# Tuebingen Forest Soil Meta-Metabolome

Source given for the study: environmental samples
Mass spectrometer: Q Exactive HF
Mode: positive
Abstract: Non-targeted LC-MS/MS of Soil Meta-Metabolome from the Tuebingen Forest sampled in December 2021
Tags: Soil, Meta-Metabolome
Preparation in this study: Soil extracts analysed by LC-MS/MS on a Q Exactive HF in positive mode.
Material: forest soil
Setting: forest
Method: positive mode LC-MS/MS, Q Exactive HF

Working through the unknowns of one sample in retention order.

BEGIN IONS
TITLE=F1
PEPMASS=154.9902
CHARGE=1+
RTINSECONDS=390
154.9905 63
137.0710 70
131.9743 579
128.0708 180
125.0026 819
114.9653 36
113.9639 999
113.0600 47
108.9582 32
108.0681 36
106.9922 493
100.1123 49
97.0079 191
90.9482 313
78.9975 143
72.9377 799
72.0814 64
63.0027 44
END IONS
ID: Probably not a sample metabolite as such: iron adduct ion, FeC4H7N2O+. Estimated probability 0.90.

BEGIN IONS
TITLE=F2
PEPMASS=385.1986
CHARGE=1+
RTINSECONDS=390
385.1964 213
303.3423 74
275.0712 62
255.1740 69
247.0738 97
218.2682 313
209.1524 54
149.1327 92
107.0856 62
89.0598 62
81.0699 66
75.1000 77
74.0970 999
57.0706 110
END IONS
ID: Ion formula C21H30NaO5+; adduct and structure open. This ion alone may not settle the call. Some main peaks are unassigned, so the spectrum may be mixed.

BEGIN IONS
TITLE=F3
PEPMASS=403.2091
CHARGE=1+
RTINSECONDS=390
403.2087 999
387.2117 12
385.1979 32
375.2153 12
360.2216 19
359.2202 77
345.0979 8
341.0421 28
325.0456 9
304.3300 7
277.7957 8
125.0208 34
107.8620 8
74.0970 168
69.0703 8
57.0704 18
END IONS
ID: Ion formula C21H32NaO6+; adduct and structure open. A better scan would help confirm this.

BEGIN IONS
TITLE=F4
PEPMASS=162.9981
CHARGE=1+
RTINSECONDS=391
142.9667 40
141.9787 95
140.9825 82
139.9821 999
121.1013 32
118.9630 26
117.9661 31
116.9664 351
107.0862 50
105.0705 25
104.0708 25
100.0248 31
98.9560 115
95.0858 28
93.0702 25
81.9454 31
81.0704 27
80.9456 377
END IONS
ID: Reads as inorganic or metal-containing ion. Estimated probability 0.80.

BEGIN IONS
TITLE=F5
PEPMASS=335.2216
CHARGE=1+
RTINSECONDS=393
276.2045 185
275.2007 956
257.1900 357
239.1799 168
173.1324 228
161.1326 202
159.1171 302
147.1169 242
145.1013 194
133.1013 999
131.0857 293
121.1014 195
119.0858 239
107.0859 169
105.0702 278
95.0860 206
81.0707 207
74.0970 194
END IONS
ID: C20H31O4+; most likely C20H30O4 as [M+H]+. No structure assigned. Estimated probability 0.84.
Assigned peaks: 275.2007: C18H27O2+ (C2H4O2 lost); 257.1900: C18H25O+ (C2H6O3 lost); 239.1799: C18H23+ (C2H8O4 lost); 173.1324: C13H17+; 161.1326: C12H17+; 159.1171: C12H15+; 147.1169: C11H15+; 145.1013: C11H13+; 131.0857: C10H11+; 119.0858: C9H11+; 107.0859: C8H11+; 105.0702: C8H9+; 95.0860: C7H11+; 81.0707: C6H9+

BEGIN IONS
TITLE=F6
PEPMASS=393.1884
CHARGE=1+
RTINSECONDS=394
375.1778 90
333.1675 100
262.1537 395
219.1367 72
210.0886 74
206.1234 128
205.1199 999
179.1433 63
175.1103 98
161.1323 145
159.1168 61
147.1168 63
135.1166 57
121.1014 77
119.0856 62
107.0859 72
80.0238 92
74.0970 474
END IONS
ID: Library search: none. No confident formula. Precursor loses C2H4O2 to 333.1675. Low-mass fragments fit 161.1323 C12H17+, 159.1168 C12H15+, 147.1168 C11H15+, 119.0856 C9H11+, 107.0859 C8H11+, 74.0970 C4H12N+.

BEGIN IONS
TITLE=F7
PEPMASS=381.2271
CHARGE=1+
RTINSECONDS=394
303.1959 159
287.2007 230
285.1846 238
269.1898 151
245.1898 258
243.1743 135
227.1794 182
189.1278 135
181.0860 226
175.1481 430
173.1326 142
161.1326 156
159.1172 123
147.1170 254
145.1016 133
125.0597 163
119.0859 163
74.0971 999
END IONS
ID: Best ion formula, uncertain: C21H33O6+. Estimated probability 0.65.
Assigned peaks: 303.1959: C19H27O3+ (C2H6O3 lost); 287.2007: C19H27O2+ (C2H6O4 lost); 285.1846: C19H25O2+ (C2H8O4 lost); 269.1898: C19H25O+; 245.1898: C17H25O+; 243.1743: C17H23O+; 227.1794: C17H23+; 189.1278: C13H17O+; 181.0860: C10H13O3+; 175.1481: C13H19+; 173.1326: C13H17+; 161.1326: C12H17+; 159.1172: C12H15+; 147.1170: C11H15+; 145.1016: C11H13+; 125.0597: C7H9O2+; 119.0859: C9H11+

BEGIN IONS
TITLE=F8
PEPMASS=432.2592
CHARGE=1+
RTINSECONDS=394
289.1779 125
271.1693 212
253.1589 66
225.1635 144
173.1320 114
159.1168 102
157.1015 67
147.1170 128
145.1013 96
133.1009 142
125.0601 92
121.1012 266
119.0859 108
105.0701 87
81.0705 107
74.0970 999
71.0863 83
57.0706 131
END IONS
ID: Best ion formula, uncertain: C21H38NO8+. Estimated probability 0.60.
Assigned peaks: 271.1693: C18H23O2+; 253.1589: C18H21O+; 225.1635: C17H21+; 173.1320: C13H17+; 159.1168: C12H15+; 157.1015: C12H13+; 147.1170: C11H15+; 145.1013: C11H13+; 125.0601: C7H9O2+; 119.0859: C9H11+; 105.0701: C8H9+; 81.0705: C6H9+; 74.0970: C4H12N+; 71.0863: C5H11+; 57.0706: C4H9+

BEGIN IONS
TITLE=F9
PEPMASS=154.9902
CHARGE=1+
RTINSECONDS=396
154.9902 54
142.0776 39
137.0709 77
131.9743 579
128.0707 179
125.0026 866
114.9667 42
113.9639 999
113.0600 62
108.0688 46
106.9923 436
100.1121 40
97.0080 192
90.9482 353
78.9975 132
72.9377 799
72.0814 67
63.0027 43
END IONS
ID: Probably not a sample metabolite as such: iron adduct ion, FeC4H7N2O+. Estimated probability 0.90.

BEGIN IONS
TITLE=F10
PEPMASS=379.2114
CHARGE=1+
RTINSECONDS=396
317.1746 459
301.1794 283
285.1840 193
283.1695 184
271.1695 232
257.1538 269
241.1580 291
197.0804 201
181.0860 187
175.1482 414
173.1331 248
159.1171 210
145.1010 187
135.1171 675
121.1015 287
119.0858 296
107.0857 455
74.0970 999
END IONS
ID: C21H31O6+; most likely C21H30O6 as [M+H]+. No structure assigned. Estimated probability 0.84.
Assigned peaks: 317.1746: C19H25O4+ (C2H6O2 lost); 283.1695: C19H23O2+ (C2H8O4 lost); 271.1695: C18H23O2+; 257.1538: C17H21O2+; 197.0804: C10H13O4+; 181.0860: C10H13O3+; 175.1482: C13H19+; 173.1331: C13H17+; 159.1171: C12H15+; 145.1010: C11H13+; 135.1171: C10H15+; 119.0858: C9H11+; 107.0857: C8H11+

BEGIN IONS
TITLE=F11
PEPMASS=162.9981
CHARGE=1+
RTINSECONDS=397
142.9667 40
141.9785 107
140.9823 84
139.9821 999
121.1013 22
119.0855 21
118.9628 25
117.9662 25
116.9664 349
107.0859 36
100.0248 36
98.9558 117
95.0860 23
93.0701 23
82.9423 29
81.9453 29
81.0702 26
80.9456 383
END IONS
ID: Reads as inorganic or metal-containing ion. Estimated probability 0.80.

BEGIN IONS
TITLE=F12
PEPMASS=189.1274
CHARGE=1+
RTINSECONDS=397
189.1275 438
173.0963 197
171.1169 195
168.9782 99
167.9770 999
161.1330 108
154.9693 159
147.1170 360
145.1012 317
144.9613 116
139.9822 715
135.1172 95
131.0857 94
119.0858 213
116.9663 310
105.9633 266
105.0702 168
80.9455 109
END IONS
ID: Best ion formula, uncertain: C13H17O+. Some main peaks are unassigned, so the spectrum may be mixed.

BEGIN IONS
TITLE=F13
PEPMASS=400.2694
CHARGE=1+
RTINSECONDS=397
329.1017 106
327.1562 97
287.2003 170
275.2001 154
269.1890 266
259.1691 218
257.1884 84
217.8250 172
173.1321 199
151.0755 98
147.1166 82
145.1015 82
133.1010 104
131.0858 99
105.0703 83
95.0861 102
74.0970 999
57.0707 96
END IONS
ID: Best ion formula, uncertain: C21H38NO6+. Estimated probability 0.84.
Assigned peaks: 287.2003: C19H27O2+; 173.1321: C13H17+; 151.0755: C9H11O2+; 147.1166: C11H15+; 145.1015: C11H13+; 131.0858: C10H11+; 105.0703: C8H9+; 95.0861: C7H11+; 57.0707: C4H9+

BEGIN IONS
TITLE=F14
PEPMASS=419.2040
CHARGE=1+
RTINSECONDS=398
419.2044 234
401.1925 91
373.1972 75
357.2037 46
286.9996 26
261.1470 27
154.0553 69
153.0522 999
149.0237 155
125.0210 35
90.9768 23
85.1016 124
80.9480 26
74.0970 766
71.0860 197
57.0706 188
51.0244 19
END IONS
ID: Best ion formula, uncertain: C21H32NaO7+. This ion alone may not settle the call. Estimated probability 0.89.
Assigned peaks: 419.2044: C21H32NaO7+ (precursor); 357.2037: C20H30NaO4+ (CH2O3 lost); 153.0522: C6H10NaO3+; 149.0237: C8H5O3+; 85.1016: C6H13+; 71.0860: C5H11+; 57.0706: C4H9+

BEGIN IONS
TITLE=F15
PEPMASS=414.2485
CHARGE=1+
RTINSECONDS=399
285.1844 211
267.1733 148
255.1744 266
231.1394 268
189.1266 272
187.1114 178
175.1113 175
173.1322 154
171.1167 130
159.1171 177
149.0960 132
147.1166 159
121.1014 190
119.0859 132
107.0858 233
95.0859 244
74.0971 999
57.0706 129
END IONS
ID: Best ion formula, uncertain: C21H36NO7+. This ion alone may not settle the call. Estimated probability 0.69.
Assigned peaks: 255.1744: C18H23O+; 187.1114: C13H15O+; 175.1113: C12H15O+; 173.1322: C13H17+; 171.1167: C13H15+; 159.1171: C12H15+; 149.0960: C10H13O+; 147.1166: C11H15+; 119.0859: C9H11+; 107.0858: C8H11+; 95.0859: C7H11+; 57.0706: C4H9+

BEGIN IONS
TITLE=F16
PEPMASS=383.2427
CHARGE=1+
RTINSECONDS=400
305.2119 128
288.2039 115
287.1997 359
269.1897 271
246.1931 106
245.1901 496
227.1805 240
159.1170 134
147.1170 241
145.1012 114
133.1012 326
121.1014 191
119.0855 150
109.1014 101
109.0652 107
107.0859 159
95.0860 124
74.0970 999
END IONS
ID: C21H35O6+; most likely C21H34O6 as [M+H]+. No structure assigned. Estimated probability 0.78.
Assigned peaks: 305.2119: C19H29O3+ (C2H6O3 lost); 269.1897: C19H25O+; 245.1901: C17H25O+; 159.1170: C12H15+; 147.1170: C11H15+; 145.1012: C11H13+; 119.0855: C9H11+; 109.1014: C8H13+; 109.0652: C7H9O+; 107.0859: C8H11+; 95.0860: C7H11+

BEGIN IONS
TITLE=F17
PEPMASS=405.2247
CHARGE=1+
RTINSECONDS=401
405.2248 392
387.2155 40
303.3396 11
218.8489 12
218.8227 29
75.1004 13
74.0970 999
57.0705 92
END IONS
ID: Ion formula C21H34NaO6+; adduct and structure open. A better scan would help confirm this. Some main peaks are unassigned, so the spectrum may be mixed.

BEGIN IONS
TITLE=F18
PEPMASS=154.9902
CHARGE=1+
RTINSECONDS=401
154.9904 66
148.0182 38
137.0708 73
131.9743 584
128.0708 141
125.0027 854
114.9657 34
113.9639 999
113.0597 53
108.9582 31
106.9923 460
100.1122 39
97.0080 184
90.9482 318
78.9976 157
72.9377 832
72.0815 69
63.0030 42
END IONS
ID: Probably not a sample metabolite as such: iron adduct ion, FeC4H7N2O+. Estimated probability 0.90.

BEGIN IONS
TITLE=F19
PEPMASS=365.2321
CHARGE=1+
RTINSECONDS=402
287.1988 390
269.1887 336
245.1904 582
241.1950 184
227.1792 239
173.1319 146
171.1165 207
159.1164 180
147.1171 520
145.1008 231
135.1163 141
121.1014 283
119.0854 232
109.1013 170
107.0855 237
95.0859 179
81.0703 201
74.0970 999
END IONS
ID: C21H33O5+; most likely C21H32O5 as [M+H]+. No structure assigned. Estimated probability 0.89.
Assigned peaks: 245.1904: C17H25O+; 241.1950: C18H25+; 227.1792: C17H23+; 173.1319: C13H17+; 171.1165: C13H15+; 159.1164: C12H15+; 147.1171: C11H15+; 145.1008: C11H13+; 135.1163: C10H15+; 119.0854: C9H11+; 109.1013: C8H13+; 107.0855: C8H11+; 95.0859: C7H11+; 81.0703: C6H9+

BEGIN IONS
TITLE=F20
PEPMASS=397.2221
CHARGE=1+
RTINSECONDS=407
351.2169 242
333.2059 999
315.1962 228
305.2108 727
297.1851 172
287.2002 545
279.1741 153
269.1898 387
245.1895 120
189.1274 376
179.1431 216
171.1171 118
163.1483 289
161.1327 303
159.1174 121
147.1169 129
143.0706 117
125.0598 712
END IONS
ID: C21H33O7+; most likely C21H32O7 as [M+H]+. No structure assigned. Class: Prenol lipids. Estimated probability 0.76.
Assigned peaks: 351.2169: C20H31O5+ (CH2O2 lost); 333.2059: C20H29O4+ (CH2O2 + H2O lost); 315.1962: C20H27O3+ (CH6O4 lost); 305.2108: C19H29O3+ (C2H4O4 lost); 297.1851: C20H25O2+; 287.2002: C19H27O2+; 279.1741: C20H23O+; 269.1898: C19H25O+; 189.1274: C13H17O+; 179.1431: C12H19O+; 171.1171: C13H15+; 163.1483: C12H19+; 161.1327: C12H17+; 159.1174: C12H15+; 147.1169: C11H15+; 143.0706: C7H11O3+; 125.0598: C7H9O2+

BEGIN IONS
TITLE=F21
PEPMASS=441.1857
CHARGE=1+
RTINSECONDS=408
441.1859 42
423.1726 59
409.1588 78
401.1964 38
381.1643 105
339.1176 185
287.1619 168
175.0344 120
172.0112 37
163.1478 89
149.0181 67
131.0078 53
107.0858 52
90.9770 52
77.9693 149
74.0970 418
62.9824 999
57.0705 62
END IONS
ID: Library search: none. No confident formula. Precursor loses C2H4O2 to 381.1643. Low-mass fragments fit 107.0858 C8H11+, 74.0970 C4H12N+.

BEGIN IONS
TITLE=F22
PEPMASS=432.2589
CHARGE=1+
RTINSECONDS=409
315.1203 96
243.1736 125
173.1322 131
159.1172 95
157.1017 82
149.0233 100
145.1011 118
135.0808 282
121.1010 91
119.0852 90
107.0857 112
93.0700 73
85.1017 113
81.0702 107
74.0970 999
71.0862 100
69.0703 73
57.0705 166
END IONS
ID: Best ion formula, uncertain: C21H38NO8+. Estimated probability 0.58.
Assigned peaks: 173.1322: C13H17+; 159.1172: C12H15+; 157.1017: C12H13+; 149.0233: C8H5O3+; 145.1011: C11H13+; 135.0808: C9H11O+; 119.0852: C9H11+; 107.0857: C8H11+; 93.0700: C7H9+; 85.1017: C6H13+; 81.0702: C6H9+; 74.0970: C4H12N+; 71.0862: C5H11+; 69.0703: C5H9+; 57.0705: C4H9+

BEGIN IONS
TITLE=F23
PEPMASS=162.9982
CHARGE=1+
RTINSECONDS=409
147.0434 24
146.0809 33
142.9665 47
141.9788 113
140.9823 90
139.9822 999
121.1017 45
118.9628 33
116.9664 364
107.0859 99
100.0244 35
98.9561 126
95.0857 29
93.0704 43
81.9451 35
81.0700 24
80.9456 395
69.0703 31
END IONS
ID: Reads as inorganic or metal-containing ion. Estimated probability 0.80.

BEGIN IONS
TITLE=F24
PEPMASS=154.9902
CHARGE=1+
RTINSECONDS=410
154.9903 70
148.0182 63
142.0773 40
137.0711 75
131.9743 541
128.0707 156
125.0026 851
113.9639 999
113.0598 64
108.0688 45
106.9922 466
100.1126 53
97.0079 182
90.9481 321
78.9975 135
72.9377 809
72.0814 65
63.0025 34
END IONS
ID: Probably not a sample metabolite as such: iron adduct ion, FeC4H7N2O+. Estimated probability 0.90.

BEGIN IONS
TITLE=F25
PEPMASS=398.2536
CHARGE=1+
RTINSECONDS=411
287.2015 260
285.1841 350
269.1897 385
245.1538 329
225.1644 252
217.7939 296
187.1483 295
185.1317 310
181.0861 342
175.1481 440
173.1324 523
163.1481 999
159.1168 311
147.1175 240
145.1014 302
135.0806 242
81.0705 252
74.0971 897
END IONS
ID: Best ion formula, uncertain: C21H36NO6+. Estimated probability 0.82.
Assigned peaks: 287.2015: C19H27O2+; 269.1897: C19H25O+; 187.1483: C14H19+; 181.0861: C10H13O3+; 175.1481: C13H19+; 173.1324: C13H17+; 163.1481: C12H19+; 159.1168: C12H15+; 147.1175: C11H15+; 145.1014: C11H13+; 135.0806: C9H11O+; 81.0705: C6H9+
